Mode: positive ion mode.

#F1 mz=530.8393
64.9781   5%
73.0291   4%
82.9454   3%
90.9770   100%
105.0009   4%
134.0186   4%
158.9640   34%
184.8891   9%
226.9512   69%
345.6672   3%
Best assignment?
Reads as salt cluster ion (C5H9O12Cl2Na7K+). Retention time: 331 s.

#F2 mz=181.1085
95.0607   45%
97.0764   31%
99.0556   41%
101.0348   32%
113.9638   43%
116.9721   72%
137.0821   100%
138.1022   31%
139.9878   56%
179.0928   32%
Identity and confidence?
Ion formula probably C8H13N4O+. Retention time: 323 s.
Assigned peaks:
- 138.1022 = C7H12N3+ loss of HNCO
- 137.0821 = C6H9N4+ loss of C2H4O
- 99.0556 = C4H7N2O+ loss of C4H6N2
- 97.0764 = C5H9N2+ loss of C3H4N2O
- 95.0607 = C5H7N2+ loss of C3H6N2O

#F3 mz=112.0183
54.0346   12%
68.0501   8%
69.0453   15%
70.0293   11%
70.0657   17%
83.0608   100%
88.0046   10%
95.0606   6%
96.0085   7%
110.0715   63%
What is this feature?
Formula: undetermined. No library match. Retention time: 329 s.

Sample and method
MS platform: Q Exactive Plus
Sample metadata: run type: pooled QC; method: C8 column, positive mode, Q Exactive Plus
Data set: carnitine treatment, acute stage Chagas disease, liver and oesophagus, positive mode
